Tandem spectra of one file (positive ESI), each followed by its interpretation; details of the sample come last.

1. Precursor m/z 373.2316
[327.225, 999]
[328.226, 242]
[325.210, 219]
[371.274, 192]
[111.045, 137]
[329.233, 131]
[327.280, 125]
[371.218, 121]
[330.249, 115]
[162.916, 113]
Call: Mass differences fit CH2O2 to 327.225. Tentative formulas, best first: C18H33N2O6+ (52% of fragment height). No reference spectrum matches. RT = 826 s

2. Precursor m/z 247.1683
[124.088, 999] = C6H10N3+
[148.088, 200] = C8H10N3+ (loss of C4H9N3)
[125.091, 112]
[165.115, 111] = C8H13N4+ (loss of C4H6N2)
[107.061, 97] = C6H7N2+
[83.063, 44]
[149.092, 42]
[189.113, 31]
Call: Tentative composition C12H19N6+. Confidence 0.74. RT = 841 s

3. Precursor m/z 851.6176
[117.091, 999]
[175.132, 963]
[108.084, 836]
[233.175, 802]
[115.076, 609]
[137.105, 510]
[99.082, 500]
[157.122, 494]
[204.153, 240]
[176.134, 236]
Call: Small ions: 99.082 C6H11O+. No formula scored well. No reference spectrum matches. RT = 625 s

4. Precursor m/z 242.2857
[142.161, 999]
[242.286, 712] = C16H36N+ precursor
[100.113, 495] = C6H14N+
[186.222, 405] = C12H28N+ (loss of C4H8)
[184.206, 273] = C12H26N+ (loss of C4H10)
[130.159, 161] = C8H20N+
[143.163, 107]
[128.145, 86] = C8H18N+
[101.119, 80]
[214.219, 66]
Call: Composition C16H36N+; not identified further. This scan alone may not settle the call. Confidence 0.97. RT = 842 s

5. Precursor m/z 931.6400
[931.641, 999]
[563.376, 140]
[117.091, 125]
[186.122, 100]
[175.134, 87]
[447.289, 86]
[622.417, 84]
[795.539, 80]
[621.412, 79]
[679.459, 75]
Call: No formula scored well. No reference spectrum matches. RT = 655 s

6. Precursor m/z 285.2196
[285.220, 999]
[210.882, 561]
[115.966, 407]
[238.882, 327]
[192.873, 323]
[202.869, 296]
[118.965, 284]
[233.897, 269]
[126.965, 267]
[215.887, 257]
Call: No formula scored well. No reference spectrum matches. RT = 633 s

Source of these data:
Source given for the study: environmental samples
Acquired on: maXis
Study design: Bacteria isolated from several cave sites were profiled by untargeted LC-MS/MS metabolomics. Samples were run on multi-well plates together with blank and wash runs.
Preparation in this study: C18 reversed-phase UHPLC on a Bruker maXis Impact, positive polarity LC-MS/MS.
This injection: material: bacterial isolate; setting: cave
Study: Cave Bacteria Metabolic Profiling
Tags: Cave Bacteria
